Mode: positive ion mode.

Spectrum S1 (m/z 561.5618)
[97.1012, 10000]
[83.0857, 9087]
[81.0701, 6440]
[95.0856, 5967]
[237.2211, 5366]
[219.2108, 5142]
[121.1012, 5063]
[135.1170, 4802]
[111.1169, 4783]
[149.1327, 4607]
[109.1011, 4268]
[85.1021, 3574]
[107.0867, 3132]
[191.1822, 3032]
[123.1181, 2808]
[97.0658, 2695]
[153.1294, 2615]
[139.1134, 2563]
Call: Tentative formulas, best first: C38H73O2+ 0.53. Assuming C38H73O2+: fragments: 237.2211 C16H29O+, 219.2108 C16H27+, 149.1327 C11H17+, 111.1169 C8H15+, 109.1011 C8H13+, 97.1012 C7H13+, 97.0658 C6H9O+, 95.0856 C7H11+, 85.1021 C6H13+, 83.0857 C6H11+, 81.0701 C6H9+. Elutes at 0.6 min.

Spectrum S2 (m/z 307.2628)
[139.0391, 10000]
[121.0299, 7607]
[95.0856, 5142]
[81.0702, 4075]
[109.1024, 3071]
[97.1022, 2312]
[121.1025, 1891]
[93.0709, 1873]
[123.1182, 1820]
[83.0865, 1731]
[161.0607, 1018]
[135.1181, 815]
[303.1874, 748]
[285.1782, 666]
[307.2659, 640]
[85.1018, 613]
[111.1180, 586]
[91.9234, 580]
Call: C20H35O2+; most likely C20H34O2 as [M+H]+. No structure assigned. Elutes at 0.7 min.

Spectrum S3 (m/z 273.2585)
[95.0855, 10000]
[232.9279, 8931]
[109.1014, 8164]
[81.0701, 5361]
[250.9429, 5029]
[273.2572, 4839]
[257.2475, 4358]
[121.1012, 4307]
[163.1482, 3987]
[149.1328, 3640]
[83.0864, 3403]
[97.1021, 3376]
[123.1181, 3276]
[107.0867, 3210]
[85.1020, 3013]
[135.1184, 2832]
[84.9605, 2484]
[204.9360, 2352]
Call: By mass alone: 163.1482 C12H19+, 149.1328 C11H17+, 109.1014 C8H13+, 97.1021 C7H13+, 95.0855 C7H11+, 85.1020 C6H13+, 83.0864 C6H11+, 81.0701 C6H9+. Elutes at 1.1 min.

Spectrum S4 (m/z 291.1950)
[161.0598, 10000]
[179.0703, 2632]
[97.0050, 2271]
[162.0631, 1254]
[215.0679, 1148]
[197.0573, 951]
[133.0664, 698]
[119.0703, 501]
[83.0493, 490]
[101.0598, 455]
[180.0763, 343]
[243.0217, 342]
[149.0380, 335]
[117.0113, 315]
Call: Best ion formula, uncertain: C18H27O3+. This spectrum alone may not be enough to confirm it. Estimated probability 0.62. Elutes at 1.1 min.
Assigned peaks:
  179.0703: C10H11O3+
  161.0598: C10H9O2+
  119.0703: C5H11O3+
  101.0598: C5H9O2+
  83.0493: C5H7O+

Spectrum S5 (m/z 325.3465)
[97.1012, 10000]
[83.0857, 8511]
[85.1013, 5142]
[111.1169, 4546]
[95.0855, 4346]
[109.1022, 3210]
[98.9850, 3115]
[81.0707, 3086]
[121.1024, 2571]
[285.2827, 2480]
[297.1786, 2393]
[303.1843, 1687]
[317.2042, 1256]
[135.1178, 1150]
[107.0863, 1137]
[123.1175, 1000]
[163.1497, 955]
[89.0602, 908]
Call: Tentatively the lipid FOH 22:1 (C22H44O, [M+H]+). Estimated probability 0.52. Elutes at 1.2 min.
Assigned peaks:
  111.1169: C8H15+
  97.1012: C7H13+
  95.0855: C7H11+
  85.1013: C6H13+
  83.0857: C6H11+
  81.0707: C6H9+

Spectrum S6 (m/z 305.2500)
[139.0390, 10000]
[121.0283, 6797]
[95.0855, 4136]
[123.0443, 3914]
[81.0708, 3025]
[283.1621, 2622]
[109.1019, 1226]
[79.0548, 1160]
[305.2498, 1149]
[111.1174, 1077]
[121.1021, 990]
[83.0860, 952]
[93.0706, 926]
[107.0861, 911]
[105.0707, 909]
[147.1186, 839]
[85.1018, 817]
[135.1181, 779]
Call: By mass alone: 111.1174 C8H15+, 109.1019 C8H13+, 107.0861 C8H11+, 105.0707 C8H9+, 95.0855 C7H11+, 93.0706 C7H9+, 85.1018 C6H13+, 83.0860 C6H11+, 81.0708 C6H9+, 79.0548 C6H7+. Elutes at 1.4 min.

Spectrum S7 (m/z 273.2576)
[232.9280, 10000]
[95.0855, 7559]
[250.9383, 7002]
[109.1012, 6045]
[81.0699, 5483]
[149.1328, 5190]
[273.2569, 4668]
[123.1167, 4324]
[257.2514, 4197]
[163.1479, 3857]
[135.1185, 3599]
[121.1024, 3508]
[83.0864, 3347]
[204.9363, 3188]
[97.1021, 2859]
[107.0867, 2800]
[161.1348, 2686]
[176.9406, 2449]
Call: Ion formula C20H33+; adduct and structure open. Elutes at 1.8 min.

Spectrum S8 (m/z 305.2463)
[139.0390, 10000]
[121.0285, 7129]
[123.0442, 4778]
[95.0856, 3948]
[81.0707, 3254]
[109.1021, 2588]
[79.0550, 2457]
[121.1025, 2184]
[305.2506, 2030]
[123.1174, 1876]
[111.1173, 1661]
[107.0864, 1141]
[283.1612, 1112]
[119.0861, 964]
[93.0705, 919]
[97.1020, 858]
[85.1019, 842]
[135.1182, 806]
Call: Ion formula C18H34NaO2+; adduct and structure open. This ion alone may not settle the call. Elutes at 1.8 min.

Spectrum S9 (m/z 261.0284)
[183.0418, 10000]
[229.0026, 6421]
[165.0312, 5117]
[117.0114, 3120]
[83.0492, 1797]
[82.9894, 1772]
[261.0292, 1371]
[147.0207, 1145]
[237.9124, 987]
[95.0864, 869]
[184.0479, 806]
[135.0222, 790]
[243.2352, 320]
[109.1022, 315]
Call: Reads as calcium adduct ion (CaC8H13O7+). Estimated probability 0.67. Elutes at 2.0 min.

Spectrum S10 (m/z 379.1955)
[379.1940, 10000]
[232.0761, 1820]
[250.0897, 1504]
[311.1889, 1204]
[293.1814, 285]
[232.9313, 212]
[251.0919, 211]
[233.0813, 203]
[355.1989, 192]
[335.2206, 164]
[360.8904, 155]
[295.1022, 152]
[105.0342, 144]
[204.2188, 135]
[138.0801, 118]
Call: Best ion formula, uncertain: C15H32NaO9+. This ion alone may not settle the call. Elutes at 2.3 min.

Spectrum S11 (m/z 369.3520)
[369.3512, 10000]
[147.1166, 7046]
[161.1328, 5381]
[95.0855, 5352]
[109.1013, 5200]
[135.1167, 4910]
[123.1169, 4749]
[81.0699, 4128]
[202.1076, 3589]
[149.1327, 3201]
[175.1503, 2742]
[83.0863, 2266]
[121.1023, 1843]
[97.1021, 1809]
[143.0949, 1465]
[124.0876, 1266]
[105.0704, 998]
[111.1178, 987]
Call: By mass alone: 161.1328 C12H17+, 149.1327 C11H17+, 147.1166 C11H15+, 109.1013 C8H13+, 105.0704 C8H9+, 97.1021 C7H13+, 95.0855 C7H11+, 83.0863 C6H11+, 81.0699 C6H9+. Elutes at 2.9 min.

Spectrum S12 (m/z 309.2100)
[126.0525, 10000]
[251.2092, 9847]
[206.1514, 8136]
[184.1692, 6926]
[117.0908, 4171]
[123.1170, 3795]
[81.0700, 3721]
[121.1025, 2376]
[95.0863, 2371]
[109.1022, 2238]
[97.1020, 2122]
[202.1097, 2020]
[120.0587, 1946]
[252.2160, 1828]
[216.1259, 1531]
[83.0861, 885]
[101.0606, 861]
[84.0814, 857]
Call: By mass alone: 101.0606 C5H9O2+, 97.1020 C7H13+, 95.0863 C7H11+, 84.0814 C5H10N+, 83.0861 C6H11+, 81.0700 C6H9+. Elutes at 3.4 min.

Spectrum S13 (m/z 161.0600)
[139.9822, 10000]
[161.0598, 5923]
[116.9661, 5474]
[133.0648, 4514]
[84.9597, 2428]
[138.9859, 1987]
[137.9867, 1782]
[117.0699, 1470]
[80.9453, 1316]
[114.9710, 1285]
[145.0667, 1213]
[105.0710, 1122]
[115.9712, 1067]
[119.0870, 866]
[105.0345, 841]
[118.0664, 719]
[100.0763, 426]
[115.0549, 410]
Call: Precursor loses CO to 133.0648, CO2 to 117.0699. By mass alone: 117.0699 C9H9+. Elutes at 3.7 min.

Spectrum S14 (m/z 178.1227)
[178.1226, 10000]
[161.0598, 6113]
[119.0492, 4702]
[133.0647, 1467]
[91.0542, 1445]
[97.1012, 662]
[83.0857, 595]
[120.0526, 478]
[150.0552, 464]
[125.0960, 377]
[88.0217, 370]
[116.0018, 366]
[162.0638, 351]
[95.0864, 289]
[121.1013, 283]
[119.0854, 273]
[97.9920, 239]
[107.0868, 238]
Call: Ion formula C11H16NO+; adduct and structure open. Estimated probability 1.00. Elutes at 3.8 min.
Assigned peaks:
  178.1226: C11H16NO+ precursor
  133.0647: C9H9O+ (C2H7N lost)
  125.0960: C8H13O+ (C3H3N lost)
  119.0854: C9H11+ (C2H5NO lost)
  119.0492: C8H7O+ (C3H9N lost)
  97.1012: C7H13+ (C4H3NO lost)
  95.0864: C7H11+ (C4H5NO lost)
  91.0542: C7H7+ (C4H9NO lost)
  83.0857: C6H11+ (C5H5NO lost)

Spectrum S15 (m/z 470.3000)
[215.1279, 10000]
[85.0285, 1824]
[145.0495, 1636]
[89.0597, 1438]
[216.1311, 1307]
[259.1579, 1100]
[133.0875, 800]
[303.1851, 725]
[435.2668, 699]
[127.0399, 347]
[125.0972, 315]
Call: By mass alone: 89.0597 C4H9O2+, 85.0285 C4H5O2+. Elutes at 3.9 min.

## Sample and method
The study covers: Homo sapiens, Propionibacterium acnes
Instrument: Q Exactive
Preparation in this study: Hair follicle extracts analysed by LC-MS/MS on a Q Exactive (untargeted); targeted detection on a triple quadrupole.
Project: hair follicles propimycin detection
Accession: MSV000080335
